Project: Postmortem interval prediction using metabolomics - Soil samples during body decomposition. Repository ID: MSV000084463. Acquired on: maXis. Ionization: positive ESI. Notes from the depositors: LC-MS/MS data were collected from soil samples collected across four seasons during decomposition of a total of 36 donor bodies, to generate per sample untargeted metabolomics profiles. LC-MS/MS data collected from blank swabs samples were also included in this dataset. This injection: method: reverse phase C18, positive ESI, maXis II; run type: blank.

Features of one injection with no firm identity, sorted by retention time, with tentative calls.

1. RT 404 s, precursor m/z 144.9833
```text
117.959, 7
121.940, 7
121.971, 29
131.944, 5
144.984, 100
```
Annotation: Composition C5H2N2NaS+; not identified further. This scan alone may not settle the call.

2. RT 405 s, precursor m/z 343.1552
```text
104.998, 4
105.042, 4
139.072, 5
163.075, 100 C10H11O2+ (*CC(C)OC(=O)c1ccccc1)
164.079, 14
303.034, 6
324.165, 4
341.115, 5
343.159, 7
```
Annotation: Likely Di(propylene glycol) dibenzoate, CC(COCC(C)OC(=O)c1ccccc1)OC(=O)c1ccccc1 (C20H22O5, [M+H]+). Confidence 0.76.
Structure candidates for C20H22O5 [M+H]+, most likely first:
- 0.76 Di(propylene glycol) dibenzoate, CC(COCC(C)OC(=O)c1ccccc1)OC(=O)c1ccccc1
- 0.24 something else

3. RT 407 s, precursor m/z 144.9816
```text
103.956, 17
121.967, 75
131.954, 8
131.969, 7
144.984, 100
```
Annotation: Likely inorganic or metal-containing ion. Confidence 0.80.

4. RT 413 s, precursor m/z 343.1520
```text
105.029, 19
106.037, 8
163.076, 100 C10H11O2+
164.079, 20
182.140, 4
215.030, 5
226.039, 3
301.092, 7
311.118, 3
325.001, 9
326.038, 6
```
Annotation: Likely Di(propylene glycol) dibenzoate, CC(COCC(C)OC(=O)c1ccccc1)OC(=O)c1ccccc1 or a close isomer (C20H22O5, [M+H]+). Likely class: Benzene and substituted derivatives. This scan alone may not settle the call. Confidence 0.79.
Structure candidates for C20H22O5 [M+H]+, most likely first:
- 0.39 Di(propylene glycol) dibenzoate, CC(COCC(C)OC(=O)c1ccccc1)OC(=O)c1ccccc1
- 0.09 2-(2-benzoyloxypropoxy)propyl benzoate, CC(COC(=O)c1ccccc1)OCC(C)OC(=O)c1ccccc1
- 0.08 3-(3-benzoyloxypropoxy)propyl benzoate, O=C(OCCCOCCCOC(=O)c1ccccc1)c1ccccc1
- 0.07 2-(1-benzoyloxypropan-2-yloxy)propyl benzoate, CC(COC(=O)c1ccccc1)OC(C)COC(=O)c1ccccc1
- 0.37 something else

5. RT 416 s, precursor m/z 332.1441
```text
149.024, 13 C8H5O3+
149.060, 100 C9H9O2+
150.067, 5
150.126, 3
151.098, 8 C6H15O4+
200.879, 5
315.058, 6
315.126, 10 C18H19O5+ loss of NH3
```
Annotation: [M+NH4]+ of C18H18O5; best candidate, uncertain: Diethylene glycol dibenzoate, O=C(OCCOCCOC(=O)c1ccccc1)c1ccccc1. Confidence 0.65.
Structure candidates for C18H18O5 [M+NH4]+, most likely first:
- 0.65 Diethylene glycol dibenzoate, O=C(OCCOCCOC(=O)c1ccccc1)c1ccccc1
- 0.35 something else

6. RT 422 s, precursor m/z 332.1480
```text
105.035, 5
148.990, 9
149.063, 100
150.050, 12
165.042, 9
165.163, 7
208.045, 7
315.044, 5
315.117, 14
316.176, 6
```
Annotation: Tentative composition C18H22NO5+. This scan alone may not settle the call. Much of the strong signal is not assigned to this ion.

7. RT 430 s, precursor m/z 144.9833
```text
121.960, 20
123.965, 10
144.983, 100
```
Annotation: Composition C5H2N2NaS+; not identified further. This scan alone may not settle the call.

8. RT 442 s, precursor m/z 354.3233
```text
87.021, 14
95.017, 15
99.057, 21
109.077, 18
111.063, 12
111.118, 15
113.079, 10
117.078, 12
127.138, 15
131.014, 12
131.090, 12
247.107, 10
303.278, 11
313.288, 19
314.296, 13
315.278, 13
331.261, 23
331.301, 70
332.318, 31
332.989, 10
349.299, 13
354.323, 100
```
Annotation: Fragments with one fitting formula: 111.118 C8H15+, 109.077 C6H9N2+.

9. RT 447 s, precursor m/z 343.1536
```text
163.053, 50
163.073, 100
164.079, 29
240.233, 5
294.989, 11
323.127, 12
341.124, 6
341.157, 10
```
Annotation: Tentative composition C20H23O5+. Much of the strong signal is not assigned to this ion.

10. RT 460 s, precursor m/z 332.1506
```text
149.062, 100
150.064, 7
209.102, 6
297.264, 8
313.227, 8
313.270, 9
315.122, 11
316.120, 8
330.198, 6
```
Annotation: Composition C18H22NO5+; not identified further. This scan alone may not settle the call. Much of the strong signal is not assigned to this ion.

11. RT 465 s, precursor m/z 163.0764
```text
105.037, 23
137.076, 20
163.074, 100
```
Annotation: Composition C10H11O2+; not identified further. This scan alone may not settle the call.

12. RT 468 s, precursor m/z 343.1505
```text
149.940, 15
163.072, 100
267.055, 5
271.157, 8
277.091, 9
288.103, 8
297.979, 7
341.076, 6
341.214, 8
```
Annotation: Composition C20H23O5+; not identified further. This scan alone may not settle the call. Much of the strong signal is not assigned to this ion.

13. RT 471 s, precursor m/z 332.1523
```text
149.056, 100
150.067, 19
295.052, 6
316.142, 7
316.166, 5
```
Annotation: Tentative composition C18H22NO5+. This scan alone may not settle the call. Much of the strong signal is not assigned to this ion.

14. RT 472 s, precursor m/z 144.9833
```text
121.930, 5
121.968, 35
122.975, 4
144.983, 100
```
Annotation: Tentative composition C5H2N2NaS+.

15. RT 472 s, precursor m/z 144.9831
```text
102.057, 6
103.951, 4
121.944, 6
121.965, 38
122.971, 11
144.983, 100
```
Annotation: Tentative composition C5H2N2NaS+.
